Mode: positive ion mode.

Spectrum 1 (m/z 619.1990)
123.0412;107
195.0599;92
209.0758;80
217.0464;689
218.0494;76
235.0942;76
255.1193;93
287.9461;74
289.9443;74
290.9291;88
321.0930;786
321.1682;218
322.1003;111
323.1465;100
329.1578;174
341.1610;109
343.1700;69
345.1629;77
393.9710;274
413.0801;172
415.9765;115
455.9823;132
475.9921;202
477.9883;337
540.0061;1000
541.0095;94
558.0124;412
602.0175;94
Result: Best ion formula, uncertain: C28H36NaO14+. Much of the strong signal is not assigned to this ion. It comes off at 3.1 min.

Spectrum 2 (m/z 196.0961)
91.0525;43 (C7H7+ (loss of C3H7NO3))
105.0693;43 (C8H9+ (loss of C2H5NO3))
122.0593;206 (C7H8NO+ (loss of C3H6O2))
123.0677;97
124.0383;635 (C6H6NO2+ (loss of C4H8O))
138.0547;95 (C7H8NO2+ (loss of C3H6O))
139.0620;1000 (C7H9NO2+•)
140.0645;53
153.0792;51
154.0852;639 (C8H12NO2+ (loss of C2H2O))
Result: Tentatively N-(2,4-dimethoxyphenyl)acetamide, COc1ccc(NC(C)=O)c(OC)c1 (C10H13NO3, [M+H]+). Likely class: Benzene and substituted derivatives. It comes off at 2.9 min.
Structure candidates for C10H13NO3 [M+H]+, most likely first: N-(2,4-dimethoxyphenyl)acetamide, COc1ccc(NC(C)=O)c(OC)c1: 0.58 | N-(2,5-dimethoxyphenyl)acetamide, COc1ccc(OC)c(NC(C)=O)c1: 0.06 | none of these: 0.36

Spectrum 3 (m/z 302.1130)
119.0375;74
119.0591;331 (C7H7N2+ (loss of C8H9NO4))
120.0431;255 (C7H6NO+ (loss of C8H10N2O3))
120.0615;71
121.0288;63
122.0579;229
134.0594;122 (C8H8NO+ (loss of C7H8N2O3))
135.0551;260 (C7H7N2O+ (loss of C8H9NO3))
137.0474;74
137.0685;68
138.0526;348
147.0534;127 (C8H7N2O+ (loss of C7H9NO3))
148.0650;96
149.0692;932 (C8H9N2O+ (loss of C7H7NO3))
150.0537;797 (C8H8NO2+ (loss of C7H8N2O2))
152.0686;315 (C8H10NO2+ (loss of C7H6N2O2))
153.0777;499 (C8H11NO2+•)
154.0817;72
165.0652;1000 (C8H9N2O2+ (loss of C7H7NO2))
166.0699;99
177.0555;58
196.0677;45
225.0772;54
226.0874;102
239.0813;58
266.0952;48
267.0781;44
302.1137;160 (C15H16N3O4+ (precursor))
Result: [M+H]+ of C15H15N3O4; a weak lead is Cc1ncc(CO)c(C=NNc2ccc(C(=O)O)cc2)c1O or something close to it. It comes off at 3.1 min.
Structure candidates for C15H15N3O4 [M+H]+, most likely first: Cc1ncc(CO)c(C=NNc2ccc(C(=O)O)cc2)c1O: 0.33 | Cc1ncc(CO)c(C=NN=Cc2ccc(O)c(O)c2)c1O: 0.10 | Cc1ncc(CO)c(C=NNC(=O)c2ccc(O)cc2)c1O: 0.08 | none of these: 0.49

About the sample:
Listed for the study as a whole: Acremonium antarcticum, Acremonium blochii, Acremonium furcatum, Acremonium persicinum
Instrument: impact HD
Preparation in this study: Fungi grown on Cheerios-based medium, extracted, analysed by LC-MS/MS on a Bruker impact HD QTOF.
Method: LC-MS/MS, Bruker impact HD
Medium: Cheerios-based medium
Dataset: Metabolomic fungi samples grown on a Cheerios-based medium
Tags: Metabolomic, fungi, Microbes, Cheerios
Accession: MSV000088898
